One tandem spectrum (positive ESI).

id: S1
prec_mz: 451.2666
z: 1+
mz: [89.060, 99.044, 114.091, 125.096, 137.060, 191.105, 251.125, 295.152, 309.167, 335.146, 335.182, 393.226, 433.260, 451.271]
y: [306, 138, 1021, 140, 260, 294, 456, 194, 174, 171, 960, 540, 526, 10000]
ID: Fragments with one fitting formula: 125.096 C8H13O+, 114.091 C6H12NO+, 99.044 C5H7O2+, 89.060 C4H9O2+. Often a marker: 89.060 (polyethylene glycol unit); isomers are possible. Observed at 255 s.

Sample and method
Source given for the study: built environment
Mass spectrometer: Q Exactive
Run details: material: cloth surface swab; extract: 50% ethanol; method: C18 positive ESI Q Exactive Plus; setting: office building; surface location: couch_Rarmrest
Data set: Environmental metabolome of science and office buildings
Tags: built environment
